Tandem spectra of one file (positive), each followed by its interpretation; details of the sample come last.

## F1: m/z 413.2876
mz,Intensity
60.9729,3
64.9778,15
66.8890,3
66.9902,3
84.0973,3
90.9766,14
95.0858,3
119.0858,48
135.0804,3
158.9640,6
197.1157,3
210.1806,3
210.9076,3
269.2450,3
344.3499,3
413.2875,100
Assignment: No formula scored well. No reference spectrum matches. Eluted at 4.8 min.

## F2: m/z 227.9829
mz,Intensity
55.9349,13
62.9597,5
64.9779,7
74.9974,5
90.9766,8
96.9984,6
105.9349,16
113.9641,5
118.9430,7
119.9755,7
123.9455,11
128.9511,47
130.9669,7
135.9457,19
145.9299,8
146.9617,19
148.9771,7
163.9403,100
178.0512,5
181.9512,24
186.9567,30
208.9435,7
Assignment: Reads as inorganic or metal-containing ion. Eluted at 0.4 min.

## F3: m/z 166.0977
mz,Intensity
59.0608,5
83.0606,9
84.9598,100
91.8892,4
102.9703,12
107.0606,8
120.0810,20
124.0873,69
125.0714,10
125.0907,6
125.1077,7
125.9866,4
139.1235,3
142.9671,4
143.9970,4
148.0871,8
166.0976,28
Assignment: Mass differences fit C2H2O to 124.0873. Likely formula C8H11N3O ([M+H]+, ion C8H12N3O+). Eluted at 6.0 min.

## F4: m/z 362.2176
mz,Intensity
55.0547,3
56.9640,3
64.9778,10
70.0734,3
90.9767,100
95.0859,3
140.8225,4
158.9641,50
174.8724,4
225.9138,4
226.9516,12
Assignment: The ion is C17H32NO7+. This scan alone may not settle the call. Much of the strong signal is not assigned to this ion. Eluted at 3.6 min.

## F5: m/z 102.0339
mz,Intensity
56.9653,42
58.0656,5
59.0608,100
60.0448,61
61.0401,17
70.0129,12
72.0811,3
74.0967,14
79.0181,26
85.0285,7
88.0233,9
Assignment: No formula scored well. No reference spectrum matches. Eluted at 5.4 min.

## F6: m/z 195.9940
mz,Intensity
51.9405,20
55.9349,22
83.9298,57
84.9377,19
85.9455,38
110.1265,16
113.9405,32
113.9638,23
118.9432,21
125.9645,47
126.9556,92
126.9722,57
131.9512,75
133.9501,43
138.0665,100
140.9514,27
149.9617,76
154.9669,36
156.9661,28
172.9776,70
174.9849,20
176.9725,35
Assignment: Reads as inorganic or metal-containing ion. Eluted at 1.6 min.

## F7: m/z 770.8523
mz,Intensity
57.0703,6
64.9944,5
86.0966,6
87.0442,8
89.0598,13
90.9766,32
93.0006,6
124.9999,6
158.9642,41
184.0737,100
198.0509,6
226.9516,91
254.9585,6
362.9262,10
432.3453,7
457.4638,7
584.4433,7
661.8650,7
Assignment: No formula scored well. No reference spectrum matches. Eluted at 7.0 min.

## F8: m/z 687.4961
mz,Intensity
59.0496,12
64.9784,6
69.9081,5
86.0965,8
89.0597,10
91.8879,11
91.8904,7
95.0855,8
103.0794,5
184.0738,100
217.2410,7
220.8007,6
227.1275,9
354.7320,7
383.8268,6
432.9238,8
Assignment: Formula candidates: C38H72O8P+ (49% of fragment height). If right, neutral C38H71O8P, [M+H]+. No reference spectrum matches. Eluted at 7.4 min.

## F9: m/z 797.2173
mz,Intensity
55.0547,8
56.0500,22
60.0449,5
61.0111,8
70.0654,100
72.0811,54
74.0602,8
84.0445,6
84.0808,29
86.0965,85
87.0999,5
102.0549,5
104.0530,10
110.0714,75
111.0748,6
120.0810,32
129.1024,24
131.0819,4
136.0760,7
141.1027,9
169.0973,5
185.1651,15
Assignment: No formula scored well. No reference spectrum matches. Eluted at 3.8 min.

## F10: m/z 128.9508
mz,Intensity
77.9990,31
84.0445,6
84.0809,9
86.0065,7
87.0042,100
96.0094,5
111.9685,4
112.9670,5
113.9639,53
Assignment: No formula scored well. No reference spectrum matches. Eluted at 5.8 min.

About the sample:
Acquired on: Q Exactive
Study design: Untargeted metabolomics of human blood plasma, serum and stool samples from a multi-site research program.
Sample: run type: blank
Title: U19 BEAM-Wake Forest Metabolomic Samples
